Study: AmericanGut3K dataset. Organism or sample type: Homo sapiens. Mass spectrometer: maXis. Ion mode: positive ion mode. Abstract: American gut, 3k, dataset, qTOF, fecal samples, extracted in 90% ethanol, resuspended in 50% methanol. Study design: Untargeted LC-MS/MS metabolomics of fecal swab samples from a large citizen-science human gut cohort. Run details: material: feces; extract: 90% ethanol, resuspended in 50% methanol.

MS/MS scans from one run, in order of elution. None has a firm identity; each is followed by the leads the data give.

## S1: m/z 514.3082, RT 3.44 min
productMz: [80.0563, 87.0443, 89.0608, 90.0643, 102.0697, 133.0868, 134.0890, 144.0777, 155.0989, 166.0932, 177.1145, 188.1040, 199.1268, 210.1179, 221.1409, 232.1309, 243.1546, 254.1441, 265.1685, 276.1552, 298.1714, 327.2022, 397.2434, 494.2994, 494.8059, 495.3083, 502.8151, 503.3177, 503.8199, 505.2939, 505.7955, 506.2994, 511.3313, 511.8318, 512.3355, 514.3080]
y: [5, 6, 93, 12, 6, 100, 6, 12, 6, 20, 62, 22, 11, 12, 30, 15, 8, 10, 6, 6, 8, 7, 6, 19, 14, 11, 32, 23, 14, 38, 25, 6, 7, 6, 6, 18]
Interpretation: Small ions: 89.0608 C4H9O2+, 87.0443 C4H7O2+. Commonly read as 89.0608 (polyethylene glycol unit), though other structures fit.

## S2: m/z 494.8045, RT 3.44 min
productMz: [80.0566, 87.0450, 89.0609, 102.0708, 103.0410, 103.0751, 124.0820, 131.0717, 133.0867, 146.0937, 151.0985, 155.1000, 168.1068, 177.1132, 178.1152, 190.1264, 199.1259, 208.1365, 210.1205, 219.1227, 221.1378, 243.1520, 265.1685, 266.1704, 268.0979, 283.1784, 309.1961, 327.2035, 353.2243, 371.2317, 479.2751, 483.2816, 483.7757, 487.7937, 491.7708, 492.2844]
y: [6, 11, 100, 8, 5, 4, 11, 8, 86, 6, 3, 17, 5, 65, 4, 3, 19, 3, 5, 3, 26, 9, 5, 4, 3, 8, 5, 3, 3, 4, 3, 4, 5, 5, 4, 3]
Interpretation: Small ions: 89.0609 C4H9O2+, 87.0450 C4H7O2+. Commonly read as 89.0609 (polyethylene glycol unit), though other structures fit.

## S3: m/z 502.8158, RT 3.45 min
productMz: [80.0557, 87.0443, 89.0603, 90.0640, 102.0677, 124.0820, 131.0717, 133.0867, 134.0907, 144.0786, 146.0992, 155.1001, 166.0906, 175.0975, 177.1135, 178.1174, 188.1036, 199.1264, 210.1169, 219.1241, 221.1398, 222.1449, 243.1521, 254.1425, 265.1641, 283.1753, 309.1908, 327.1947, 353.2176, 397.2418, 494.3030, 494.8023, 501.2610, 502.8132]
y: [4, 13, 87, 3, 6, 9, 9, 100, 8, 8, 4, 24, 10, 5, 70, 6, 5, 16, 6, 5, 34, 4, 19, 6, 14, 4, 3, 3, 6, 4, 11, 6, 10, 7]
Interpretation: Small ions: 89.0603 C4H9O2+, 87.0443 C4H7O2+. Commonly read as 89.0603 (polyethylene glycol unit), though other structures fit.

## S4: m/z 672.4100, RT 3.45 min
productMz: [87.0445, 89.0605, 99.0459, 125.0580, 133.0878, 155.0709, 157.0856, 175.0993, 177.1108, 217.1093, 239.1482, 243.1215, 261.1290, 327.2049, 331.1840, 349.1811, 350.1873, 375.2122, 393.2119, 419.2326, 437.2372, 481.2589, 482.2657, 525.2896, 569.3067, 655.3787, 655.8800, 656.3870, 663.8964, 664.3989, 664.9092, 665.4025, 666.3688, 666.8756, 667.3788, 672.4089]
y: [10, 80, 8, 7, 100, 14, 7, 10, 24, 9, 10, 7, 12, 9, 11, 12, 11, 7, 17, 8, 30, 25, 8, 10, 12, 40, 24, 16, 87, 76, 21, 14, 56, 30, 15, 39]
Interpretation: Small ions: 99.0459 C5H7O2+, 89.0605 C4H9O2+, 87.0445 C4H7O2+. Commonly read as 89.0605 (polyethylene glycol unit), though other structures fit.

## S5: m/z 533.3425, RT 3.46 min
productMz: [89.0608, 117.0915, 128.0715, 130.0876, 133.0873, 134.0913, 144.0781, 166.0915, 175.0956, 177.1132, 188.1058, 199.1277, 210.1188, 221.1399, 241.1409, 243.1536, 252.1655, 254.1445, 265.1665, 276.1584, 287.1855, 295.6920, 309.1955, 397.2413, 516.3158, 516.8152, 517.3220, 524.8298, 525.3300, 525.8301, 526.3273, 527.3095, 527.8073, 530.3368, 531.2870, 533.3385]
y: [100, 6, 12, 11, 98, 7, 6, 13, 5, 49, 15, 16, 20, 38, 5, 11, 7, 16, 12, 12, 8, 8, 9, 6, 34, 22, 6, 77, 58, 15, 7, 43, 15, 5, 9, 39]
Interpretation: Losses from the precursor: NH3 to 516.3158. Small ions: 89.0608 C4H9O2+. Commonly read as 89.0608 (polyethylene glycol unit), though other structures fit.

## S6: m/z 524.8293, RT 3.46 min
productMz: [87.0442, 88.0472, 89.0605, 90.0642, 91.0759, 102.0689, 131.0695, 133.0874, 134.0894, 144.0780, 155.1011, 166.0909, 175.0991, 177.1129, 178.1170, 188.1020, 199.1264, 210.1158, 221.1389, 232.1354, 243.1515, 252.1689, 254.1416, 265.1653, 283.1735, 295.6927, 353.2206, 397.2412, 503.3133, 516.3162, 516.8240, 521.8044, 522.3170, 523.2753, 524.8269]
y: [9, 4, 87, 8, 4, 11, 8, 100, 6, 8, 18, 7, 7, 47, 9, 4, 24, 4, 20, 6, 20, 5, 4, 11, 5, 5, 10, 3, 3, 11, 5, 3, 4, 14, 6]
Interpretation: Small ions: 89.0605 C4H9O2+, 87.0442 C4H7O2+. Commonly read as 89.0605 (polyethylene glycol unit), though other structures fit.

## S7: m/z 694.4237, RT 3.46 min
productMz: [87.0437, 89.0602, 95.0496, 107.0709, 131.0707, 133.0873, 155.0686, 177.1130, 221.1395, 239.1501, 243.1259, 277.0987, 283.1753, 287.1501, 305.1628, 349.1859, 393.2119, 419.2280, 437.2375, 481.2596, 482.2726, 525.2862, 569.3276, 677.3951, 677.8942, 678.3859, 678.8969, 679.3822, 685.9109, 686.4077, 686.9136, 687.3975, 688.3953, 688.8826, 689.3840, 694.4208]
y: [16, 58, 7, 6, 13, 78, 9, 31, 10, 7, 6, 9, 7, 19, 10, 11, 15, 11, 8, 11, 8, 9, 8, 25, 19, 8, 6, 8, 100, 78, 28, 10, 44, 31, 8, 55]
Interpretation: Tentative composition C30H64NO16+. A better scan would help confirm this. Some main peaks are unassigned, so the spectrum may be mixed.

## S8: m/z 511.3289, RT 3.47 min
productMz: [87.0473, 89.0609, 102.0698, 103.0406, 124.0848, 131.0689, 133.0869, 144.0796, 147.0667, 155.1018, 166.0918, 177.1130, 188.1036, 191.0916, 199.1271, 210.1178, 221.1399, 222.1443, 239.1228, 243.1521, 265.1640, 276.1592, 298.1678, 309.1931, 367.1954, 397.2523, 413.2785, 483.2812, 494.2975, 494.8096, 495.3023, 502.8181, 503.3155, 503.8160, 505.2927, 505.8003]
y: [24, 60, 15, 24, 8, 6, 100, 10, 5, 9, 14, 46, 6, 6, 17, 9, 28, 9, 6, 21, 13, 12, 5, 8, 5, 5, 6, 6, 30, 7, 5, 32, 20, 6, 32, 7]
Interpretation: Tentative composition C28H47O8+. A better scan would help confirm this.
Assigned peaks: 103.0406 C4H7O3+ | 147.0667 C6H11O4+ | 191.0916 C8H15O5+ | 265.1640 C12H25O6+ | 309.1931 C14H29O7+

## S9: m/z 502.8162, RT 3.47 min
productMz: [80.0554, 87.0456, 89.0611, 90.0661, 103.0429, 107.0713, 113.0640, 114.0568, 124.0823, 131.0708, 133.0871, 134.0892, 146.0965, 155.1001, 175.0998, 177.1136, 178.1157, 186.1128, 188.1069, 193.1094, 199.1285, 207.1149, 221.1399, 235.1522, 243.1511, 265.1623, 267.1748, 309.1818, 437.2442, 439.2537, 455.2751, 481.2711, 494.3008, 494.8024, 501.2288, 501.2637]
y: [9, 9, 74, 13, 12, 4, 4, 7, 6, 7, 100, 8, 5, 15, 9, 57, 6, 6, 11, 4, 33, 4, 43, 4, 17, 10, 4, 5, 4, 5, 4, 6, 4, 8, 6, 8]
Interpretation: Small ions: 114.0568 C5H8NO2+, 89.0611 C4H9O2+, 87.0456 C4H7O2+. Commonly read as 89.0611 (polyethylene glycol unit), though other structures fit.

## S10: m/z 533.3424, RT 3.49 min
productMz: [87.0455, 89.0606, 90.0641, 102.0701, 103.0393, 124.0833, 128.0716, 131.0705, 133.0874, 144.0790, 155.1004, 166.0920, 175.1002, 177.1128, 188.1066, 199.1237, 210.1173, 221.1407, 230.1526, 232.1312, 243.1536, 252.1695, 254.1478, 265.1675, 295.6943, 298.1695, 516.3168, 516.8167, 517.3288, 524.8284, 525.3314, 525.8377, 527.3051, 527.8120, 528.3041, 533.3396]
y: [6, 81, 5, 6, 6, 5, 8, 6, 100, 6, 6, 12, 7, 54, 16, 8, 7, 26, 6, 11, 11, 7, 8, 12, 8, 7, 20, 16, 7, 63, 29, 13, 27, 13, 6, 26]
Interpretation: Losses from the precursor: NH3 to 516.3168. Small ions: 103.0393 C4H7O3+, 89.0606 C4H9O2+, 87.0455 C4H7O2+. Commonly read as 89.0606 (polyethylene glycol unit), though other structures fit.

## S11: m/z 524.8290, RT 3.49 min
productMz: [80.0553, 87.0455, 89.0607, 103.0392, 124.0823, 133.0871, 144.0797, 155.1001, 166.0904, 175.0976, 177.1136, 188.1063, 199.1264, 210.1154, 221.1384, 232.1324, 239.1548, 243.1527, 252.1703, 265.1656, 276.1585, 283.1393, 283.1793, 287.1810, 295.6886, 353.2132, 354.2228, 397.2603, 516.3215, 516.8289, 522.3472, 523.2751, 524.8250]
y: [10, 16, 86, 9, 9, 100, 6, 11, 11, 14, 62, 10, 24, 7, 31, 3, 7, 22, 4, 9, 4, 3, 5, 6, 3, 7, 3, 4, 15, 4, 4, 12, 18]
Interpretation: Small ions: 103.0392 C4H7O3+, 89.0607 C4H9O2+, 87.0455 C4H7O2+. Commonly read as 89.0607 (polyethylene glycol unit), though other structures fit.

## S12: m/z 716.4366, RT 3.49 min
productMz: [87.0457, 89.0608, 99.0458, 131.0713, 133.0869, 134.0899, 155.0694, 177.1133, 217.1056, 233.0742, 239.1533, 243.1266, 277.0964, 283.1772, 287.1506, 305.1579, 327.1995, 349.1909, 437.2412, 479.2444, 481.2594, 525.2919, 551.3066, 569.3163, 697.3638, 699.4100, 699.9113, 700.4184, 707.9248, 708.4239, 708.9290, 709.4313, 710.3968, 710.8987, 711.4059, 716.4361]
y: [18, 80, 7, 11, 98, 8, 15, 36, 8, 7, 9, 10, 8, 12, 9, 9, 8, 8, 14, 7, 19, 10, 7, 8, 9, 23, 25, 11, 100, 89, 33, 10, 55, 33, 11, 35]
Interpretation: Losses from the precursor: NH3 to 699.4100. Small ions: 99.0458 C5H7O2+, 89.0608 C4H9O2+, 87.0457 C4H7O2+. Commonly read as 89.0608 (polyethylene glycol unit), though other structures fit.

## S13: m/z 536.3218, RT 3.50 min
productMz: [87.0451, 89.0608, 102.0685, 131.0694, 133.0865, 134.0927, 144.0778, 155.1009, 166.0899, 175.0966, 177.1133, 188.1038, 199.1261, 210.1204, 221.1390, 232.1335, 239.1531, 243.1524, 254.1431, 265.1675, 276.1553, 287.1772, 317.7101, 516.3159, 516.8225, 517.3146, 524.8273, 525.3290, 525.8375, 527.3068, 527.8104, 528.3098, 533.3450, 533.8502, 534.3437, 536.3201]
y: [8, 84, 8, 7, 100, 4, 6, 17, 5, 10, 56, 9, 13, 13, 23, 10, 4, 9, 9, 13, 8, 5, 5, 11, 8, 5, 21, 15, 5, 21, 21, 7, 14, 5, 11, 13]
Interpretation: Losses from the precursor: HF to 516.3159. Small ions: 89.0608 C4H9O2+, 87.0451 C4H7O2+. Commonly read as 89.0608 (polyethylene glycol unit), though other structures fit.

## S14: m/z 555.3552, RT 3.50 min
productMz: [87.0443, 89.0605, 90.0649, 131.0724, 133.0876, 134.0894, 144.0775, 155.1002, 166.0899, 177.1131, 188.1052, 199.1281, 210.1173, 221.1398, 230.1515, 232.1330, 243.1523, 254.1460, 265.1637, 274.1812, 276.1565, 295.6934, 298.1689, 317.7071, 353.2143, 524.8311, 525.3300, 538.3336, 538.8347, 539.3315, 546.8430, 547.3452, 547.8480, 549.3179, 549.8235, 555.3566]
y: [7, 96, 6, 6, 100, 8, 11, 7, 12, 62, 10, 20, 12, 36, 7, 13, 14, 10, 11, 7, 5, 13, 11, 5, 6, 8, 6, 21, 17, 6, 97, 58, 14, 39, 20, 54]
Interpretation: Tentative composition C30H51O9+. A better scan would help confirm this. Some main peaks are unassigned, so the spectrum may be mixed.

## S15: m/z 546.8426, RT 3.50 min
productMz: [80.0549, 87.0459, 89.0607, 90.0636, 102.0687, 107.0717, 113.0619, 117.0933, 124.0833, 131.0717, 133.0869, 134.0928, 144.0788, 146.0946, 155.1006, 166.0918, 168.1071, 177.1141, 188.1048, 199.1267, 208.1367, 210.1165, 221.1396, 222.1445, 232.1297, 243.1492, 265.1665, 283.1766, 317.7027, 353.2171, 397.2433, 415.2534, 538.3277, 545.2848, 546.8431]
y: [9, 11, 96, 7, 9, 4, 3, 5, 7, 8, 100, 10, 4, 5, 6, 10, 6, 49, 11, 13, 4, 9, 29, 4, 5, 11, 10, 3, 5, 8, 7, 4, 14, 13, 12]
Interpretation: Small ions: 117.0933 C6H13O2+, 89.0607 C4H9O2+, 87.0459 C4H7O2+. Commonly read as 89.0607 (polyethylene glycol unit), though other structures fit.

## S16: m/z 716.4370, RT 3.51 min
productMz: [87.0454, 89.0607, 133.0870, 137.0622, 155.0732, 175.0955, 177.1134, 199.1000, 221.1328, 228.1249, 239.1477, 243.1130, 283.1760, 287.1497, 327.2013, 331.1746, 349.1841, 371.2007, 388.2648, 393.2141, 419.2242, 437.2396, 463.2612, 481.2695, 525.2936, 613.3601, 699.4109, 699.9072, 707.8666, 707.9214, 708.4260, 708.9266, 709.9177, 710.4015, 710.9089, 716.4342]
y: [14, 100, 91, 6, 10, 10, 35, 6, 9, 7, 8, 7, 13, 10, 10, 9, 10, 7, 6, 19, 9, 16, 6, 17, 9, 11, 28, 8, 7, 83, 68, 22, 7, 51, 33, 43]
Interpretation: Losses from the precursor: NH3 to 699.4109. Small ions: 89.0607 C4H9O2+, 87.0454 C4H7O2+. Commonly read as 89.0607 (polyethylene glycol unit), though other structures fit.
